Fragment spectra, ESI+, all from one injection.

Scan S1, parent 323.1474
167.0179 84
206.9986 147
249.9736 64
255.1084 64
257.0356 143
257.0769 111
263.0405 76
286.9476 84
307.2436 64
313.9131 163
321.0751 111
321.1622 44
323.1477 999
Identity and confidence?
The ion is C15H24NaO6+. This ion alone may not settle the call. Observed at 5.7 min.

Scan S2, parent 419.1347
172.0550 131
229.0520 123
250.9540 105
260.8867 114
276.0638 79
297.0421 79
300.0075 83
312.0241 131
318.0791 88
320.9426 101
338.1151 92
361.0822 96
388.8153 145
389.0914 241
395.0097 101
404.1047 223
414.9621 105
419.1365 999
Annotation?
The ion is C21H23O9+. This scan alone may not settle the call. Some main peaks are unassigned, so the spectrum may be mixed. Observed at 5.7 min.

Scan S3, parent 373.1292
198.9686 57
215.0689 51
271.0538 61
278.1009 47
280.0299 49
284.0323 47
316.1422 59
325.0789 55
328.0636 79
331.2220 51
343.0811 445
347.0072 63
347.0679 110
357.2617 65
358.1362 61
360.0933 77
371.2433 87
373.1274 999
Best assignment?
The ion is C20H21O7+. This scan alone may not settle the call. Observed at 5.8 min.

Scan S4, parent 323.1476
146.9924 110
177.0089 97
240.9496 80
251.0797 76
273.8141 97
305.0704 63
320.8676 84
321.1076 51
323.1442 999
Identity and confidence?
The ion is C15H24NaO6+. This ion alone may not settle the call. Observed at 5.8 min.

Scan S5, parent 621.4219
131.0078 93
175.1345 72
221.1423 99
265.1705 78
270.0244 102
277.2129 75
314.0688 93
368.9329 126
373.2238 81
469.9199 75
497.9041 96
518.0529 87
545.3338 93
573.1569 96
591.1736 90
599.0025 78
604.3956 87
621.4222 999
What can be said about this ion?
Ion formula probably C30H62NaO11+. This ion alone may not settle the call. Observed at 5.9 min.

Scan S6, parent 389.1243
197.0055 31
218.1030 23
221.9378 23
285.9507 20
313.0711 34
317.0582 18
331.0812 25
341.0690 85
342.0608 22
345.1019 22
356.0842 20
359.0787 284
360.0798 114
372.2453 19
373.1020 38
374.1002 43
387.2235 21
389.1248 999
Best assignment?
Ion C20H21O8+, likely [M+H]+ of C20H20O8; structure open. Observed at 6.0 min.

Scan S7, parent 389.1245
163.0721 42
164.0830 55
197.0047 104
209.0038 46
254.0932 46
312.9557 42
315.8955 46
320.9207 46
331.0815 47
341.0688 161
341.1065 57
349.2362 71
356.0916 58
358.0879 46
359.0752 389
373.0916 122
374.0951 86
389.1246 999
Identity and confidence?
Peaks explained: 373.0916 C19H17O8+, 359.0752 C18H15O8+. Ion C20H21O8+, likely [M+H]+ of C20H20O8; structure open. Observed at 6.1 min.

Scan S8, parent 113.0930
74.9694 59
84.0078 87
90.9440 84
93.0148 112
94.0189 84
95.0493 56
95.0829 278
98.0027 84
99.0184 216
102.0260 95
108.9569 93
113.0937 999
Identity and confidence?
Losses from the precursor: H2O to 95.0829. No confident formula. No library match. Observed at 6.2 min.

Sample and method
Sample origin: Citrus sinensis
Instrument: maXis 4G
Material: leaf
Extract: ethanol (100%)
Project: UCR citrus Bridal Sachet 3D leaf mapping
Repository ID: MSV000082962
